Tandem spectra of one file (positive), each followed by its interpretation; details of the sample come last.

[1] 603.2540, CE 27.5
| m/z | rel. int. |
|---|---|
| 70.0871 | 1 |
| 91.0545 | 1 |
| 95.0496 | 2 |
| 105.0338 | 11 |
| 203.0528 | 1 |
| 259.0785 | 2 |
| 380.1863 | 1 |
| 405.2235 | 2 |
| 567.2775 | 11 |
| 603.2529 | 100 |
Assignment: Mass differences fit HCl to 567.2775. By mass alone: 95.0496 C6H7O+, 91.0545 C7H7+. No confident formula. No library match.

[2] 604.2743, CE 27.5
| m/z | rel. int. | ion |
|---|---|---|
| 85.0288 | 2 |  |
| 95.0496 | 9 | C6H7O+ |
| 105.0338 | 63 | C7H5O+ |
| 526.2430 | 4 | C29H36NO8+ (loss of C2H6O3) |
| 544.2523 | 3 | C29H38NO9+ (loss of C2H4O2) |
| 586.2644 | 9 | C31H40NO10+ (loss of H2O) |
| 604.2742 | 100 | precursor |
Assignment: Ion C31H42NO11+, likely [M+H]+ of C31H41NO11; structure open. (p = 0.84).

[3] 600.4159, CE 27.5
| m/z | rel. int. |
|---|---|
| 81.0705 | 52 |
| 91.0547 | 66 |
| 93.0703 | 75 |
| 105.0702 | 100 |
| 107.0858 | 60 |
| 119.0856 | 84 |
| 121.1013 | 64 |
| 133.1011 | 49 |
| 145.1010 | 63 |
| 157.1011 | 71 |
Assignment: By mass alone: 157.1011 C12H13+, 145.1010 C11H13+, 133.1011 C10H13+, 121.1013 C9H13+, 119.0856 C9H11+, 107.0858 C8H11+, 105.0702 C8H9+, 93.0703 C7H9+, 91.0547 C7H7+, 81.0705 C6H9+. Often a marker: 91.0547 (benzyl or tropylium); isomers are possible. Tentative formulas, best first: C36H59NO4P+ 0.10. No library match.

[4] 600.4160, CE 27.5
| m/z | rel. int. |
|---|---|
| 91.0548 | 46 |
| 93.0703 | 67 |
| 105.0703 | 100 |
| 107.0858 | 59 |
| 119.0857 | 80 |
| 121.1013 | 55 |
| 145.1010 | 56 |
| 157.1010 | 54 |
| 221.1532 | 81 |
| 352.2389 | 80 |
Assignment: By mass alone: 157.1010 C12H13+, 145.1010 C11H13+, 121.1013 C9H13+, 119.0857 C9H11+, 107.0858 C8H11+, 105.0703 C8H9+, 93.0703 C7H9+, 91.0548 C7H7+. Often a marker: 91.0548 (benzyl or tropylium); isomers are possible. No confident formula. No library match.

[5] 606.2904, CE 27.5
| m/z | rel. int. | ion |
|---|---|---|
| 75.0446 | 2 | C3H7O2+ |
| 95.0496 | 5 | C6H7O+ |
| 105.0338 | 31 | C7H5O+ |
| 129.0699 | 4 | C10H9+ |
| 159.0804 | 2 | C11H11O+ |
| 170.0963 | 3 | C12H12N+ |
| 524.2271 | 4 | C29H34NO8+ (loss of C2H10O3) |
| 556.2538 | 8 | C30H38NO9+ (loss of CH6O2) |
| 588.2779 | 2 |  |
| 606.2897 | 100 | precursor |
Assignment: [M+H]+ of C31H43NO11; a weak lead is COCC12CN(C)C3C4C(OC)C1C3(C(OC)CC2O)C1(O)CC2(O)C(OC)C(O)C4(O)C1C2OC(=O)c1ccccc1 or something close to it. Likely class: Prenol lipids. (p = 0.50).

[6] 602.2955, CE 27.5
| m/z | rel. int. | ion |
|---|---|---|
| 94.0656 | 2 | C6H8N+ |
| 95.0496 | 7 | C6H7O+ |
| 105.0338 | 47 | C7H5O+ |
| 338.1744 | 10 | C21H24NO3+ |
| 342.2067 | 3 | C21H28NO3+ |
| 492.2390 | 4 | C29H34NO6+ |
| 524.2639 | 11 | C30H38NO7+ (loss of C2H6O3) |
| 542.2737 | 9 | C30H40NO8+ (loss of C2H4O2) |
| 584.2864 | 3 | C32H42NO9+ (loss of H2O) |
| 602.2952 | 100 | precursor |
Assignment: Ion formula probably C32H44NO10+. (p = 0.84).

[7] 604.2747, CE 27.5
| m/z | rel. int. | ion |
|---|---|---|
| 82.0657 | 7 | C5H8N+ |
| 85.0289 | 7 | C4H5O2+ |
| 94.0656 | 5 | C6H8N+ |
| 95.0496 | 16 | C6H7O+ |
| 105.0338 | 100 | C7H5O+ |
| 494.2147 | 4 |  |
| 512.2248 | 6 |  |
| 526.2427 | 17 | C29H36NO8+ (loss of C2H6O3) |
| 544.2534 | 47 | C29H38NO9+ (loss of C2H4O2) |
| 604.2733 | 75 | precursor |
Assignment: Ion C31H42NO11+, likely [M+H]+ of C31H41NO11; structure open. (p = 0.84).

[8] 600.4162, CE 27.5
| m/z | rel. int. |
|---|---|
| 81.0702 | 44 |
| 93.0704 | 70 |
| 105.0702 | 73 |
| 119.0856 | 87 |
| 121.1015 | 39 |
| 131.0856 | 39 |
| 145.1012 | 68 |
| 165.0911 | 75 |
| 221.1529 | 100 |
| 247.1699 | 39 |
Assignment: By mass alone: 145.1012 C11H13+, 131.0856 C10H11+, 121.1015 C9H13+, 119.0856 C9H11+, 105.0702 C8H9+, 93.0704 C7H9+, 81.0702 C6H9+. Tentative formulas, best first: C36H59NO4P+ 0.14. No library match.

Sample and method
Organism listed for the study: Aconitum carmichaelii
MS platform: Q Exactive
Project: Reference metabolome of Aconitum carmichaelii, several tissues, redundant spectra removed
